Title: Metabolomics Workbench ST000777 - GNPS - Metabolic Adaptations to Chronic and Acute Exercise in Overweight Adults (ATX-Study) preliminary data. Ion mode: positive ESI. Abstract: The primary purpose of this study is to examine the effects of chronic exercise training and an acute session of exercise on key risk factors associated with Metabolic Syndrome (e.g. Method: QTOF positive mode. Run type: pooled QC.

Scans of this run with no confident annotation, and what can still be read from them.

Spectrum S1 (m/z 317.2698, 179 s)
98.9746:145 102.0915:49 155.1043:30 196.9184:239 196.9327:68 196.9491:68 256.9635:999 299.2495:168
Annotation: Best ion formula, uncertain: C18H37O4+. This scan alone may not settle the call. Some main peaks are unassigned, so the spectrum may be mixed.

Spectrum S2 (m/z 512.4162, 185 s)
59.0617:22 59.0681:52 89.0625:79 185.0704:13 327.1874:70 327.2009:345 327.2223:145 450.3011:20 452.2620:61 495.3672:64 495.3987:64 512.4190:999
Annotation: Best ion formula, uncertain: C26H58NO8+. This scan alone may not settle the call.

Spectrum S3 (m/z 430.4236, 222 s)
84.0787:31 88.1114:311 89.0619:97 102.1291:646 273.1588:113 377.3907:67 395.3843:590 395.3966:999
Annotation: Best ion formula, uncertain: C26H56NO3+.

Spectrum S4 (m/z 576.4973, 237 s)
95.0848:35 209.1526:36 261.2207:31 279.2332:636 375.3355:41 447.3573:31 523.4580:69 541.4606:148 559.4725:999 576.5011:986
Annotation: Best ion formula, uncertain: C36H66NO4+. This spectrum alone may not be enough to confirm it. (p = 0.55).
Peak formulas, by exact mass: 576.5011: C36H66NO4+ precursor; 559.4725: C36H63O4+ loss of NH3; 279.2332: C18H31O2+

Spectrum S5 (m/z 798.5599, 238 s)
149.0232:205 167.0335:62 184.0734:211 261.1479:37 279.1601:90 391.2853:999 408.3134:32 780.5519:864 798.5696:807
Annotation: C44H81NO9P+; most likely C44H80NO9P as [M+H]+. No structure assigned. Likely class: Glycerophospholipids. (p = 0.90).
Peak formulas, by exact mass: 798.5696: C44H81NO9P+ precursor; 391.2853: C24H39O4+; 279.1601: C16H23O4+; 184.0734: C5H15NO4P+; 149.0232: C8H5O3+

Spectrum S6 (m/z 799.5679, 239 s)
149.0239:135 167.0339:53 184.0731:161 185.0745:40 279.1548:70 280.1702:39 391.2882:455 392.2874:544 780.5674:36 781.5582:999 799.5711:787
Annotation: Best ion formula, uncertain: C44H81NO9P+. The selected precursor is its M+1 isotope peak. (p = 0.88)

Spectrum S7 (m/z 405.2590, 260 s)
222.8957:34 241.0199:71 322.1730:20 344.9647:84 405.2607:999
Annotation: Best ion formula, uncertain: C22H38NaO5+. This ion alone may not settle the call.

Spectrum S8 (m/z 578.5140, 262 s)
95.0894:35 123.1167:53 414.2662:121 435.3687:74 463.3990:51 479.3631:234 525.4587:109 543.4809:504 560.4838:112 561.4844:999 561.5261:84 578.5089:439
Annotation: Best ion formula, uncertain: C36H68NO4+. This scan alone may not settle the call.

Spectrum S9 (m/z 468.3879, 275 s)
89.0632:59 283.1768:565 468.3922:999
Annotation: C24H54NO7+; most likely C24H50O7 as [M+NH4]+. No structure assigned. Likely class: Organooxygen compounds. This scan alone may not settle the call. (p = 0.91).
Candidates for C24H50O7 [M+NH4]+, with the chance of each: Hexaethylene glycol monododecyl ether, CCCCCCCCCCCCOCCOCCOCCOCCOCCOCCO 41%; CCCCCCCCCCC(C)OCCOCCOCCOCCOCCOCCO (in silico) 4%; CCCCCCCC(CCCC)OCCOCCOCCOCCOCCOCCO 3%; something else 52%
Peak formulas, by exact mass: 468.3922: C24H54NO7+ precursor; 283.1768: C12H27O7+

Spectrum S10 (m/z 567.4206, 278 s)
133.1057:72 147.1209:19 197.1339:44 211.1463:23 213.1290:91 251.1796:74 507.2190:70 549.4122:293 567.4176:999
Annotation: Mass differences fit H2O to 549.4122. Ranked ion formulas (unconfirmed): C35H60NaO2S+ (88% of fragment height); C37H59O2S+ (81% of fragment height).

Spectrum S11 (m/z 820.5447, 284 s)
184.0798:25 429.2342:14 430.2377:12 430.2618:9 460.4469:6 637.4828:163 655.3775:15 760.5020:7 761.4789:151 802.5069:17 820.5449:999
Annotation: C44H80NNaO9P+; most likely C44H80NO9P as [M+Na]+. No structure assigned. Likely class: Glycerophospholipids. (p = 0.87).
Peak formulas, by exact mass: 820.5449: C44H80NNaO9P+ precursor; 761.4789: C41H71NaO9P+ loss of C3H9N; 430.2618: C25H36NO5+

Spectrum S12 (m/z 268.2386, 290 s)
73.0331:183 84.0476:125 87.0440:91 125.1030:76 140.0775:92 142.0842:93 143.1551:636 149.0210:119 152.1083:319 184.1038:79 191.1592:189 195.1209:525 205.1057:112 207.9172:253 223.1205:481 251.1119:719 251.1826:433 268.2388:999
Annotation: By mass alone: 152.1083 C9H14NO+, 143.1551 C8H19N2+.

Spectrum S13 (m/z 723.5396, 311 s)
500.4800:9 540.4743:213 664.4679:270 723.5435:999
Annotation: A weak lead: SM 34:2;O2, C39H77N2O6P, [M+Na]+. (p = 0.55).
Peak formulas, by exact mass: 723.5435: C39H77N2NaO6P+ precursor; 664.4679: C36H68NNaO6P+ loss of C3H9N

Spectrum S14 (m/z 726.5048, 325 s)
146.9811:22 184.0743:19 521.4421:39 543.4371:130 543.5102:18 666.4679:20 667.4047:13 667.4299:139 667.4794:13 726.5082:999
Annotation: Ion formula C38H74NNaO8P+; adduct and structure open.

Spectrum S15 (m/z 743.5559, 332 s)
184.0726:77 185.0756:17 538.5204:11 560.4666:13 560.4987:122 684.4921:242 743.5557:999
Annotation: Best ion formula, uncertain: C39H79N2NaO7P+. The selected precursor is its M+2 isotope peak.

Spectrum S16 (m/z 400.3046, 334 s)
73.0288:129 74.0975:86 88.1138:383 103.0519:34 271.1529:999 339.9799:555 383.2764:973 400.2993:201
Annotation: Best ion formula, uncertain: C22H42NO5+. This scan alone may not settle the call.

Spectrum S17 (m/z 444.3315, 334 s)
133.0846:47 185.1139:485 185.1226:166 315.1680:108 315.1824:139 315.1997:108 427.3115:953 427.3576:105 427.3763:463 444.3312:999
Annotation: Best ion formula, uncertain: C24H46NO6+. This spectrum alone may not be enough to confirm it.

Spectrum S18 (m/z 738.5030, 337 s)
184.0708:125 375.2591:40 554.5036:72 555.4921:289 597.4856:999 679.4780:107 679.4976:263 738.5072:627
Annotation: Best ion formula, uncertain: C41H73NO8P+.

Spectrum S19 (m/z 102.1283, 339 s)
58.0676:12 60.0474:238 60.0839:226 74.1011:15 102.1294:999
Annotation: Best ion formula, uncertain: C6H16N+.

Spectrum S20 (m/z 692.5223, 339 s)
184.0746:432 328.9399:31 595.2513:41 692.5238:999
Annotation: Probably PC 29:0, C37H74NO8P, as [M+H]+. (p = 0.88).
Peak formulas, by exact mass: 692.5238: C37H75NO8P+ precursor; 184.0746: C5H15NO4P+

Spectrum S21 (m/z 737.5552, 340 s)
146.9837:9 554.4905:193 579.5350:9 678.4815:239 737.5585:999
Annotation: Ion formula C40H79N2NaO6P+; adduct and structure open.

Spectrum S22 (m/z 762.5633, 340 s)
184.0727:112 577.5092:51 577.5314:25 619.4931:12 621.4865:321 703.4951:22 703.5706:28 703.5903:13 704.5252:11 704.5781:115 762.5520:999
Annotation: A weak lead: PS O-35:1, C41H80NO9P, [M+H]+. (p = 0.62).
Peak formulas, by exact mass: 703.5706: C40H80O7P+ loss of CHNO2; 703.4951: C38H72O9P+ loss of C3H9N; 621.4865: C34H70O7P+; 577.5314: C34H74O4P+

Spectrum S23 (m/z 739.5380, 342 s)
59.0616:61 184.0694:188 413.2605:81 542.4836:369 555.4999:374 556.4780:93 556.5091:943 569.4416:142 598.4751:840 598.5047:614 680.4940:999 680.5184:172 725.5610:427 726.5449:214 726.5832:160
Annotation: By mass alone: 59.0616 C2H7N2+. Ranked ion formulas (unconfirmed): C41H76N2O7P+ (82% of fragment height).

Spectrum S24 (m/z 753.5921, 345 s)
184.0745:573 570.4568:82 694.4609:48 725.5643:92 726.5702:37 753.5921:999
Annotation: C43H82N2O6P+; most likely C43H81N2O6P as [M+H]+. No structure assigned. (p = 0.78).
Peak formulas, by exact mass: 753.5921: C43H82N2O6P+ precursor; 725.5643: C41H78N2O6P+ loss of C2H4; 184.0745: C5H15NO4P+

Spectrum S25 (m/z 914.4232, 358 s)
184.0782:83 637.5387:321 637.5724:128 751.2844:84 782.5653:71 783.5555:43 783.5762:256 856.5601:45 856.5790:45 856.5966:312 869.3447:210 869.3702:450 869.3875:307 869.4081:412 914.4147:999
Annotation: Mass differences fit CH3NO to 869.4081, C2H7N to 869.3702.
